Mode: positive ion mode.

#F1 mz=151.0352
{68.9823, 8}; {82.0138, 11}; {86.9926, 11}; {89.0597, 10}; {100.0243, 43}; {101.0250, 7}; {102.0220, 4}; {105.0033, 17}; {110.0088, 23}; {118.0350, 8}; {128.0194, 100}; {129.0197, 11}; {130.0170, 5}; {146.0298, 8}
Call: Reads as magnesium adduct ion (MgC5H7N2O2+). (p = 0.79). RT = 4 s

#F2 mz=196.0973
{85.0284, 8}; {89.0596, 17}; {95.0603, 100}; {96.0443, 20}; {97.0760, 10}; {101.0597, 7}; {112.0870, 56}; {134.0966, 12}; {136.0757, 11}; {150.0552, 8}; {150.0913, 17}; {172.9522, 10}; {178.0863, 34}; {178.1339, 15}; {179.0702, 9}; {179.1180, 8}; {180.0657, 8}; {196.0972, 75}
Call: Best ion formula, uncertain: C10H14NO3+. A better scan would help confirm this. RT = 39 s

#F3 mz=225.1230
{55.0547, 4}; {70.0654, 21} <C4H8N+ (C7H9NO3 lost)>; {84.0444, 21} <C4H6NO+ (C7H11NO2 lost)>; {86.0965, 38} <C5H12N+ (C6H5NO3 lost)>; {101.0598, 5} <C5H9O2+ (C6H8N2O lost)>; {116.0707, 100} <C5H10NO2+ (C6H7NO lost)>; {126.0551, 12} <C6H8NO2+ (C5H9NO lost)>; {133.0320, 4}; {181.0972, 5} <C9H13N2O2+ (C2H4O lost)>; {200.1074, 3}
Call: Ion C11H17N2O3+, likely [M+H]+ of C11H16N2O3; structure open. (p = 0.88). RT = 42 s

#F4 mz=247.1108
{56.0499, 23} <C3H6N+ (C7H13NO3S lost)>; {61.0111, 4}; {70.0654, 15} <C4H8N+ (C6H11NO3S lost)>; {81.0338, 3}; {86.0964, 12} <C5H12N+ (C5H7NO3S lost)>; {88.0394, 3}; {104.0528, 61} <C4H10NS+ (C6H9NO3 lost)>; {116.0707, 100} <C5H10NO2+ (C5H9NOS lost)>; {117.0740, 7}; {121.0652, 3}; {124.0872, 3}; {132.1022, 8} <C6H14NO2+ (C4H5NOS lost)>; {184.0972, 3}; {199.1082, 5} <C9H15N2O3+ (CH4S lost)>; {201.1235, 6} <C9H17N2O3+ (CH2S lost)>; {211.0602, 4}; {230.1035, 8}; {247.1108, 16} <precursor>
Call: Likely Methionylproline, CSCCC(N)C(=O)N1CCCC1C(=O)O or a close isomer (C10H18N2O3S, [M+H]+). Class: Carboxylic acids and derivatives. (p = 0.74). RT = 47 s.
Possible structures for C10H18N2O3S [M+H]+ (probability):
- Methionylproline, CSCCC(N)C(=O)N1CCCC1C(=O)O: 0.74
- not listed: 0.26

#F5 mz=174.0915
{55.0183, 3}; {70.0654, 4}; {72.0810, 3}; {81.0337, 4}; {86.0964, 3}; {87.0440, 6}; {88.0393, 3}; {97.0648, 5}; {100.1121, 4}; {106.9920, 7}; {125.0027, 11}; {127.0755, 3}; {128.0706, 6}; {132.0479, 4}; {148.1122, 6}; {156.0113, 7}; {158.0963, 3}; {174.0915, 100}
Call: Fragments with one fitting formula: 158.0963 C11H12N+, 100.1121 C6H14N+, 81.0337 C5H5O+, 55.0183 C3H3O+. No formula scored well. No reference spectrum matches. RT = 49 s

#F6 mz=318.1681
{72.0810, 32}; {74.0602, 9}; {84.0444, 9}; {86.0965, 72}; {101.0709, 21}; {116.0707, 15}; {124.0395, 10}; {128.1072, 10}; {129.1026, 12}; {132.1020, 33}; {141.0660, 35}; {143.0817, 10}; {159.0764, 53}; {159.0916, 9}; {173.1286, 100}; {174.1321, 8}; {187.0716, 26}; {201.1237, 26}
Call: Fragments with one fitting formula: 173.1286 C8H17N2O2+, 159.0916 C10H11N2+, 143.0817 C6H11N2O2+, 141.0660 C6H9N2O2+, 132.1020 C6H14NO2+, 129.1026 C6H13N2O+, 128.1072 C7H14NO+, 124.0395 C6H6NO2+, 116.0707 C5H10NO2+, 101.0709 C4H9N2O+, 86.0965 C5H12N+, 84.0444 C4H6NO+, 74.0602 C3H8NO+, 72.0810 C4H10N+. Often a marker: 86.0965 (leucine or isoleucine immonium); isomers are possible. No formula scored well. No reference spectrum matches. RT = 49 s

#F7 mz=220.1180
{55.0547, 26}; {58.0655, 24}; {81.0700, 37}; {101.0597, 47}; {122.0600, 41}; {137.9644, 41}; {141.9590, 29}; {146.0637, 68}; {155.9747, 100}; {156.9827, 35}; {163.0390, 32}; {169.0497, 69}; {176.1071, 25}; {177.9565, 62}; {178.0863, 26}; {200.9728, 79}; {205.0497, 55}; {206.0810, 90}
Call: Ion formula C9H18NO5+; adduct and structure open. A better scan would help confirm this. Some main peaks are unassigned, so the spectrum may be mixed. RT = 50 s

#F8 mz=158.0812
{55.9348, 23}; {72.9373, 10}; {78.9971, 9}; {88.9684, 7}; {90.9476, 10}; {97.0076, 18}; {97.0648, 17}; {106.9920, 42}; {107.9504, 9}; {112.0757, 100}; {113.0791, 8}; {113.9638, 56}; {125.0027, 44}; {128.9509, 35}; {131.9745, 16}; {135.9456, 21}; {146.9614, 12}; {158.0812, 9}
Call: Ion C7H12NO3+, likely [M+H]+ of C7H11NO3; structure open. Some main peaks are unassigned, so the spectrum may be mixed. RT = 50 s
